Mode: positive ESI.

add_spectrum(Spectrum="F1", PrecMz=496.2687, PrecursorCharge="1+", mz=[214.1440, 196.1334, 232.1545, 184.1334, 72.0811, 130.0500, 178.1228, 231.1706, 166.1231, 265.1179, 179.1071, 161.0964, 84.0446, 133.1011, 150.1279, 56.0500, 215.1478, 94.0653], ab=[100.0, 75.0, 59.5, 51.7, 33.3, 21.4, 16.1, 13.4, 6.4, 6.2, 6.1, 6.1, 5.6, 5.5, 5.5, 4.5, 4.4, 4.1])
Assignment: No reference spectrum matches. Formula candidates: C21H42N3O8S+, score 0.21. Small ions: 166.1231 C10H16NO+, 150.1279 C10H16N+, 133.1011 C10H13+, 130.0500 C5H8NO3+, 84.0446 C4H6NO+, 72.0811 C4H10N+. Elutes at 1.6 min.

add_spectrum(Spectrum="F2", PrecMz=303.0739, PrecursorCharge="1+", mz=[85.0286, 172.0428, 303.0733, 95.0856, 215.0852, 144.1020, 261.0905, 197.0744, 123.0806, 81.0701, 257.0955, 130.0501, 141.0910, 84.0446, 244.0275, 60.0813, 245.0956, 244.0642], ab=[100.0, 51.8, 41.2, 30.3, 27.4, 22.3, 21.8, 19.3, 18.8, 17.5, 17.3, 16.9, 15.4, 13.4, 13.3, 13.0, 9.6, 9.4], ion=["C4H5O2+", "", "C13H16KN2O4+ precursor", "C7H11+", "", "C7H14NO2+", "", "", "C8H11O+", "C6H9+", "", "C5H8NO3+ from *C(CCC(N)=O)C(=O)O", "C8H13O2+", "C4H6NO+", "", "C3H10N+", "", ""])
Assignment: Likely Phenylacetylglutamine, NC(=O)CCC(NC(=O)Cc1ccccc1)C(=O)O (C13H16N2O4, [M+K]+). This ion alone may not settle the call. Elutes at 1.7 min.

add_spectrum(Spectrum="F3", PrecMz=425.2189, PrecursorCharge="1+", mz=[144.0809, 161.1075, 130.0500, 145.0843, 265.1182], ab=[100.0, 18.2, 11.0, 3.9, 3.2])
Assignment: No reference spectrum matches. Formula candidates: C23H29N4O4+, score 0.63. Top candidate: [M+H]+ of C23H28N4O4. Assuming C23H29N4O4+: fragments: 161.1075 C10H13N2+, 144.0809 C10H10N+, 130.0500 C5H8NO3+. Elutes at 1.7 min.

add_spectrum(Spectrum="F4", PrecMz=219.1116, PrecursorCharge="1+", mz=[136.0758, 84.0446, 91.0543, 219.1132, 200.1282, 182.1178, 102.0551, 83.0606, 105.0336, 56.0500, 101.0710, 201.1017, 62.0605, 201.1308, 152.0707, 137.0795, 183.1210], ab=[100.0, 83.1, 46.8, 43.5, 20.3, 15.4, 11.5, 10.2, 10.2, 8.6, 8.5, 4.9, 4.5, 4.4, 4.4, 3.2, 3.2], ion=["C8H10NO+ (loss of C4H5NO)", "C4H6NO+", "C7H7+", "C12H15N2O2+ precursor", "", "", "C4H8NO2+", "C4H7N2+", "C7H5O+", "C3H6N+", "C4H9N2O+", "C12H13N2O+ (loss of H2O)", "C2H8NO+", "", "C8H10NO2+ (loss of C4H5N)", "", ""])
Assignment: C12H15N2O2+; most likely C12H14N2O2 as [M+H]+. No structure assigned. Elutes at 1.6 min.

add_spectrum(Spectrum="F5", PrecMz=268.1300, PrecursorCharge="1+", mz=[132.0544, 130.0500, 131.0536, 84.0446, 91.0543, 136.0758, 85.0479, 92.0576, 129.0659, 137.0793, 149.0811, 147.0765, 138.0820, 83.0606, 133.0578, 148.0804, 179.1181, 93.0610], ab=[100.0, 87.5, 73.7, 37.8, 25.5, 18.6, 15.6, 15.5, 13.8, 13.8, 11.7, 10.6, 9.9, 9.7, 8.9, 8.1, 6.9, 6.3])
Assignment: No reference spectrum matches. Formula: undetermined. Small ions: 147.0765 C5H11N2O3+, 136.0758 C8H10NO+, 130.0500 C5H8NO3+, 129.0659 C5H9N2O2+, 91.0543 C7H7+, 84.0446 C4H6NO+, 83.0606 C4H7N2+. Commonly read as 136.0758 (tyrosine immonium), 91.0543 (benzyl or tropylium), 84.0446 (glutamate or glutamine fragment), though other structures fit. Elutes at 1.5 min.

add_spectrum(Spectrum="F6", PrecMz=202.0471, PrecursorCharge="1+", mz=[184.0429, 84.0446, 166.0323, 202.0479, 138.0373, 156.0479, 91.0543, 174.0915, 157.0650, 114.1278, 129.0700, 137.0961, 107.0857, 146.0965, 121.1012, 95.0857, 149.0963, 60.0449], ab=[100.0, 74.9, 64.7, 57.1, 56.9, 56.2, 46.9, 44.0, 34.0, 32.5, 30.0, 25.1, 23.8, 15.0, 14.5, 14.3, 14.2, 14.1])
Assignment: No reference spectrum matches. Formula: undetermined. Small ions: 91.0543 C7H7+, 84.0446 C4H6NO+, 60.0449 C2H6NO+. Commonly read as 91.0543 (benzyl or tropylium), 84.0446 (glutamate or glutamine fragment), though other structures fit. Elutes at 1.6 min.

add_spectrum(Spectrum="F7", PrecMz=341.1703, PrecursorCharge="1+", mz=[76.0760, 164.0709, 341.1714, 85.0286, 118.0652, 146.0603, 323.1601, 180.0657, 166.0866, 165.0541, 165.0766, 134.0602, 60.0813, 147.0917, 106.0653, 189.1025, 162.0551, 152.0707], ab=[100.0, 98.7, 88.9, 43.7, 38.0, 20.4, 20.2, 19.6, 19.4, 16.8, 15.4, 14.8, 13.0, 12.4, 11.7, 11.7, 11.1, 7.8], ion=["C3H10NO+", "C9H10NO2+", "C16H25N2O6+ precursor", "C4H5O2+", "C8H8N+", "C9H8NO+", "C16H23N2O5+ (loss of H2O)", "C9H10NO3+", "C9H12NO2+", "C9H9O3+", "", "C8H8NO+", "C3H10N+", "C9H11N2+", "C7H8N+", "C11H13N2O+", "C9H8NO2+", "C8H10NO2+"])
Assignment: [M+H]+ of C16H24N2O6; best candidate, uncertain: Miridesap, O=C(O)C1CCCN1C(=O)CCCCC(=O)N1CCCC1C(=O)O. A better scan would help confirm this. Elutes at 1.6 min.
Chance of each structure for C16H24N2O6 [M+H]+: Miridesap, O=C(O)C1CCCN1C(=O)CCCCC(=O)N1CCCC1C(=O)O: 0.57; CC(C)C(C(=O)O)N1C(=O)C=C(CC(N)CCCCC(=O)O)C1=O: 0.04; not listed: 0.39

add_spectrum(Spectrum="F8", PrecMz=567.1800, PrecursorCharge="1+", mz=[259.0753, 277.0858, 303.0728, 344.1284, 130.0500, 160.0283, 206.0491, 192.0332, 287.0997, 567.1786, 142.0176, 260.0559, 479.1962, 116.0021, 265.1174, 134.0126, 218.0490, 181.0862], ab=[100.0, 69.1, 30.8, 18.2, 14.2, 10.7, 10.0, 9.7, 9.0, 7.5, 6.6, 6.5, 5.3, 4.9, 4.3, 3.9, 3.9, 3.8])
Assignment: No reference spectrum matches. Formula candidates: C18H36N2O16P+, score 0.22. Small ions: 130.0500 C5H8NO3+. Elutes at 1.5 min.

add_spectrum(Spectrum="F9", PrecMz=314.1600, PrecursorCharge="1+", mz=[85.0286, 314.1595, 209.0811, 135.0441, 107.0492, 60.0813, 255.0864, 153.0549, 79.0545, 125.0598, 144.1020, 182.0498], ab=[100.0, 42.2, 14.6, 12.9, 12.8, 10.0, 8.8, 8.2, 7.3, 4.5, 3.6, 3.4], ion=["C4H5O2+", "C15H24NO6+ precursor", "C11H13O4+", "C8H7O2+", "C7H7O+", "C3H10N+", "C12H15O6+ (loss of C3H9N)", "C8H9O3+", "C6H7+", "C7H9O2+", "", ""])
Assignment: C15H24NO6+; most likely C15H23NO6 as [M+H]+. No structure assigned. Class: Fatty Acyls. Elutes at 1.6 min.

add_spectrum(Spectrum="F10", PrecMz=248.0915, PrecursorCharge="1+", mz=[130.0500, 84.0446, 91.0544, 136.0758, 102.0551, 129.0659, 137.0793], ab=[100.0, 57.1, 34.7, 29.2, 17.0, 6.9, 4.4], ion=["C5H8NO3+", "C4H6NO+", "C7H7+", "C8H10NO+", "C4H8NO2+", "", ""])
Assignment: Tentatively N-Phenylacetylglutamic acid, O=C(O)CCC(NC(=O)Cc1ccccc1)C(=O)O or a related isomer (C13H15NO5, [M+H-H2O]+). Class: Carboxylic acids and derivatives. Elutes at 1.5 min.
Chance of each structure for C13H15NO5 [M+H-H2O]+: N-Phenylacetylglutamic acid, O=C(O)CCC(NC(=O)Cc1ccccc1)C(=O)O: 0.45; not listed: 0.55

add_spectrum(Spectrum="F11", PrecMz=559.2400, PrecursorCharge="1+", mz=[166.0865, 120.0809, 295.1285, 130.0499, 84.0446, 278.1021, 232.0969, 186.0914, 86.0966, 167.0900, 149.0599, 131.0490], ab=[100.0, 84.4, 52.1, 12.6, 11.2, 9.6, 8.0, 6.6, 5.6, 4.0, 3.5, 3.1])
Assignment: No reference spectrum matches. Formula candidates: C27H35N4O9+, score 0.08. Small ions: 130.0499 C5H8NO3+, 120.0809 C8H10N+, 86.0966 C5H12N+, 84.0446 C4H6NO+. Commonly read as 120.0809 (phenylalanine immonium), though other structures fit. Elutes at 1.6 min.

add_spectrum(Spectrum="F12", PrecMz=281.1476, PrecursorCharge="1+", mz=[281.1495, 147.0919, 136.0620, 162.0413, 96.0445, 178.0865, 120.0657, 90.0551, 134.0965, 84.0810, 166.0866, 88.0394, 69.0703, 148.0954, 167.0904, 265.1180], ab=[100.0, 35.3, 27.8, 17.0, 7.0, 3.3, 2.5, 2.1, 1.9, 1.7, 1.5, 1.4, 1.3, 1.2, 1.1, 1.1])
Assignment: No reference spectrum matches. Formula: undetermined. Small ions: 136.0620 C5H6N5+, 120.0657 C4H10NO3+, 96.0445 C5H6NO+, 90.0551 C3H8NO2+. Commonly read as 136.0620 (protonated adenine), though other structures fit. Elutes at 1.6 min.

add_spectrum(Spectrum="F13", PrecMz=545.2240, PrecursorCharge="1+", mz=[130.0500, 281.1131, 120.0809, 235.1079, 166.0864, 70.0291, 265.1182, 129.0659, 136.0758, 147.0766, 84.0446, 248.0917, 91.0542, 189.1024, 263.1027, 74.0239, 247.1075, 282.1172], ab=[100.0, 96.4, 85.3, 72.7, 61.9, 31.2, 28.3, 14.1, 12.5, 11.6, 11.3, 8.5, 7.4, 5.6, 5.0, 4.8, 4.8, 3.9], ion=["C5H8NO3+", "C13H17N2O5+", "C8H10N+", "C12H15N2O3+", "C9H12NO2+", "C3H4NO+", "C13H17N2O4+", "C5H9N2O2+", "C8H10NO+", "C5H11N2O3+", "C4H6NO+", "C13H14NO4+", "C7H7+", "C11H13N2O+", "C13H15N2O4+", "C2H4NO2+", "C13H15N2O3+", ""])
Assignment: Best ion formula, uncertain: C26H33N4O9+. Elutes at 1.5 min.

add_spectrum(Spectrum="F14", PrecMz=256.1364, PrecursorCharge="1+", mz=[135.1169, 93.0700, 107.0856, 209.0966, 105.0336, 84.0810, 91.0543, 238.1068, 256.1371, 137.0598, 176.0706, 95.0856, 122.0272, 105.0700, 98.0966, 133.1012, 79.0545, 192.1020], ab=[100.0, 76.2, 61.9, 14.8, 11.2, 11.0, 10.5, 9.8, 9.2, 9.0, 8.5, 8.2, 7.1, 7.1, 7.0, 6.9, 6.9, 6.9], ion=["C10H15+", "C7H9+", "C8H11+", "", "C7H5O+", "C5H10N+", "C7H7+", "", "C13H22NO2S+ precursor", "C8H9O2+", "", "C7H11+", "C3H8NO2S+", "C8H9+", "C6H12N+", "C10H13+", "C6H7+", "C11H14NO2+ (loss of C2H8S)"])
Assignment: Best ion formula, uncertain: C13H22NO2S+. Elutes at 1.8 min.

add_spectrum(Spectrum="F15", PrecMz=326.0374, PrecursorCharge="1+", mz=[326.0378, 308.0267, 150.0552, 233.0369, 261.0315, 246.0446, 85.0286, 260.0237, 232.0290, 295.0190, 279.9956, 279.0240, 60.0813, 141.0184, 165.0547, 234.0438, 280.0316, 265.0088], ab=[100.0, 72.6, 48.8, 47.8, 43.9, 21.7, 21.0, 20.7, 16.4, 12.2, 9.4, 8.8, 7.8, 7.4, 6.9, 6.6, 5.7, 5.5], ion=["C11H12N5O3S2+ precursor", "C11H10N5O2S2+ (loss of H2O)", "C8H8NO2+", "C9H7N5OS+•", "C10H7N5O2S+•", "C10H8N5OS+ (loss of CH4O2S)", "C4H5O2+", "C10H6N5O2S+ (loss of CH6OS)", "C9H6N5OS+ (loss of C2H6O2S)", "C10H9N5O2S2+•", "C9H6N5O2S2+ (loss of C2H6O)", "C10H9N5OS2+•", "", "", "", "C9H8N5OS+ (loss of C2H4O2S)", "C10H10N5OS2+ (loss of CH2O2)", ""])
Assignment: Likely Urothion, CSc1c(C(O)CO)sc2nc3nc(N)[nH]c(=O)c3nc12 (C11H11N5O3S2, [M+H]+). Elutes at 1.5 min.
Chance of each structure for C11H11N5O3S2 [M+H]+: Urothion, CSc1c(C(O)CO)sc2nc3nc(N)[nH]c(=O)c3nc12: 0.77; not listed: 0.23

add_spectrum(Spectrum="F16", PrecMz=310.1747, PrecursorCharge="1+", mz=[130.0499, 265.1182, 129.0659, 136.0758, 147.0765, 84.0445, 91.0543, 248.0916, 247.1077, 101.0710], ab=[100.0, 16.2, 14.9, 14.4, 12.7, 11.5, 7.2, 7.1, 4.5, 3.3], ion=["C5H8NO3+", "C13H17N2O4+ (loss of C2H7N)", "C5H9N2O2+", "C8H10NO+", "C5H11N2O3+", "C4H6NO+", "C7H7+", "", "C13H15N2O3+ (loss of C2H9NO)", ""])
Assignment: Best ion formula, uncertain: C15H24N3O4+. Elutes at 1.6 min.

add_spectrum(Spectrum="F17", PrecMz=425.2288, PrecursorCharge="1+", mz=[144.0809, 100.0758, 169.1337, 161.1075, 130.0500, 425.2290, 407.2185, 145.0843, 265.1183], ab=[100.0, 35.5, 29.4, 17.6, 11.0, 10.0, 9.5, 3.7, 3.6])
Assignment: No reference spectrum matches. Formula candidates: C21H33N2O7+, score 0.84. Top candidate: [M+H]+ of C21H32N2O7. Assuming C21H33N2O7+: fragments: 407.2185 C21H31N2O6+, 169.1337 C9H17N2O+, 161.1075 C10H13N2+, 144.0809 C10H10N+, 130.0500 C5H8NO3+, 100.0758 C5H10NO+. Elutes at 1.7 min.

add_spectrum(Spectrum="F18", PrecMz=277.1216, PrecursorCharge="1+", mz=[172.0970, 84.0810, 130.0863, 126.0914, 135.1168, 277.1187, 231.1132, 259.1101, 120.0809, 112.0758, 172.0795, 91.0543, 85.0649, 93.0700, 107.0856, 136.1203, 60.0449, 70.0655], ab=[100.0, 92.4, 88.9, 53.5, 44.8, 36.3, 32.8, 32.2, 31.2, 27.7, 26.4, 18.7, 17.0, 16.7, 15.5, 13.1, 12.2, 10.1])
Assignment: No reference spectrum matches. Formula candidates: C11H21N2O4S+, score 0.89. Top candidate: [M+H]+ of C11H20N2O4S. Assuming C11H21N2O4S+: fragment formulas: 259.1101 C11H19N2O3S+, 172.0970 C8H14NO3+, 172.0795 C8H14NOS+, 135.1168 C10H15+, 130.0863 C6H12NO2+, 126.0914 C7H12NO+, 120.0809 C8H10N+, 112.0758 C6H10NO+, 107.0856 C8H11+, 93.0700 C7H9+, 91.0543 C7H7+, 85.0649 C5H9O+, 84.0810 C5H10N+, 70.0655 C4H8N+, 60.0449 C2H6NO+. Mass differences fit H2O to 259.1101. Elutes at 1.8 min.

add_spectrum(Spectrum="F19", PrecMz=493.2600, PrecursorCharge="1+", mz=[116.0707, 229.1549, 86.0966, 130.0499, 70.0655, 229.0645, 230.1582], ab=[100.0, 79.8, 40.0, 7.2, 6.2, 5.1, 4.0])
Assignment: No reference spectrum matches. Formula: undetermined. Small ions: 130.0499 C5H8NO3+, 116.0707 C5H10NO2+, 86.0966 C5H12N+, 70.0655 C4H8N+. Commonly read as 86.0966 (leucine or isoleucine immonium), though other structures fit. Elutes at 1.5 min.

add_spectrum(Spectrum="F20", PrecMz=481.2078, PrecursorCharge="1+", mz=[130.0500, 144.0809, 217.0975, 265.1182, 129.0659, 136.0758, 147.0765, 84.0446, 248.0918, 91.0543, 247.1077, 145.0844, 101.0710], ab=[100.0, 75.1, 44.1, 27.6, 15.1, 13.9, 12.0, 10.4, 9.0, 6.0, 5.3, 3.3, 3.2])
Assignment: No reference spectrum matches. Formula candidates: C25H29N4O6+, score 0.12. Small ions: 147.0765 C5H11N2O3+, 144.0809 C10H10N+, 136.0758 C8H10NO+, 130.0500 C5H8NO3+, 129.0659 C5H9N2O2+, 91.0543 C7H7+, 84.0446 C4H6NO+. Elutes at 1.7 min.

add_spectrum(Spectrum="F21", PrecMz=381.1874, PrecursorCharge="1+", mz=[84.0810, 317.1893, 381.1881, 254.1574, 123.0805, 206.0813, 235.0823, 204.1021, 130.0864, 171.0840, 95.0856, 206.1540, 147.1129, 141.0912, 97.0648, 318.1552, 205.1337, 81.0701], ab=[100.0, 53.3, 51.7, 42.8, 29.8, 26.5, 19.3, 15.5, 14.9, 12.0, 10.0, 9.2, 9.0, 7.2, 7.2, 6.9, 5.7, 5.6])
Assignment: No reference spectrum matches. Formula candidates: C16H33N2O4S2+, score 0.34. Small ions: 147.1129 C6H15N2O2+, 141.0912 C8H13O2+, 130.0864 C6H12NO2+, 97.0648 C6H9O+, 95.0856 C7H11+, 84.0810 C5H10N+, 81.0701 C6H9+. Commonly read as 84.0810 (lysine or pipecolate immonium), though other structures fit. Elutes at 1.8 min.

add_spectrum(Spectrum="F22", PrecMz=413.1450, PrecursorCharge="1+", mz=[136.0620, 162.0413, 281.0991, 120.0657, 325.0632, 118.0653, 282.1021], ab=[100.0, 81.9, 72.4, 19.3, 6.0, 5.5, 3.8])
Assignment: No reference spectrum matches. Formula: undetermined. Small ions: 136.0620 C5H6N5+, 120.0657 C4H10NO3+, 118.0653 C8H8N+. Commonly read as 136.0620 (protonated adenine), though other structures fit. Elutes at 1.5 min.

add_spectrum(Spectrum="F23", PrecMz=194.0813, PrecursorCharge="1+", mz=[91.0543, 76.0396, 166.0864, 87.0442, 108.0444, 136.0758, 119.0492, 148.0758, 80.0497, 194.0811, 164.0708, 149.0711, 120.0809, 153.0548, 177.0546, 138.0662, 69.0703, 138.0550], ab=[100.0, 65.4, 57.6, 49.5, 38.3, 29.5, 25.6, 10.5, 9.4, 8.5, 6.1, 6.0, 5.5, 5.0, 4.5, 4.4, 3.7, 3.7], ion=["C7H7+", "C2H6NO2+", "C9H12NO2+ (loss of CO)", "C4H7O2+", "C6H6NO+ (loss of C4H6O2)", "C8H10NO+ (loss of C2H2O2)", "C8H7O+ (loss of C2H5NO2)", "C9H10NO+ (loss of CH2O2)", "C5H6N+", "C10H12NO3+ precursor", "C9H10NO2+ (loss of CH2O)", "", "C8H10N+ (loss of C2H2O3)", "C8H9O3+ (loss of C2H3N)", "C10H9O3+ (loss of NH3)", "", "", ""])
Assignment: C10H12NO3+; most likely C10H11NO3 as [M+H]+. No structure assigned. A better scan would help confirm this. Elutes at 1.8 min.
Chance of each structure for C10H11NO3 [M+H]+: Phenylacetylglycine, O=C(O)CNC(=O)Cc1ccccc1: 0.25; not listed: 0.75

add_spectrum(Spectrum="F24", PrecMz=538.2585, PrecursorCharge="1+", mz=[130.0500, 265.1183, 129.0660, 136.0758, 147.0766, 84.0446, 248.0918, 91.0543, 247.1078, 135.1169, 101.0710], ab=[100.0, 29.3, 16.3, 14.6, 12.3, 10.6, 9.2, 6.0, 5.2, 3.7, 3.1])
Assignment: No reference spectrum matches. Formula candidates: C26H40N3O7S+, score 0.15. Small ions: 147.0766 C5H11N2O3+, 136.0758 C8H10NO+, 130.0500 C5H8NO3+, 129.0660 C5H9N2O2+, 91.0543 C7H7+, 84.0446 C4H6NO+. Elutes at 1.8 min.

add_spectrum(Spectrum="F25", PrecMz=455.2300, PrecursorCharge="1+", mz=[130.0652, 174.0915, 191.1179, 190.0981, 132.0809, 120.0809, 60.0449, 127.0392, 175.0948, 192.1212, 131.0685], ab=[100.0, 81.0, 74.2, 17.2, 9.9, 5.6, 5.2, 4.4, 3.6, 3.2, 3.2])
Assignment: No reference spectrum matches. Formula candidates: C24H31N4O5+, score 0.12. Small ions: 132.0809 C9H10N+, 130.0652 C9H8N+, 120.0809 C8H10N+, 60.0449 C2H6NO+. Commonly read as 130.0652 (indole methylene), though other structures fit. Elutes at 1.7 min.

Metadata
Sample origin: Homo sapiens
Mass spectrometer: Q Exactive
Preparation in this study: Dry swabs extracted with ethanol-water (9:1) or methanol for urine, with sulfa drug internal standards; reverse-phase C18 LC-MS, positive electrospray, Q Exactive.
Sample metadata: material: urine; method: C18 positive ESI, Q Exactive; clinical group: healthy; extract: methanol
Project: Amerindians UrbanizationGradient
MassIVE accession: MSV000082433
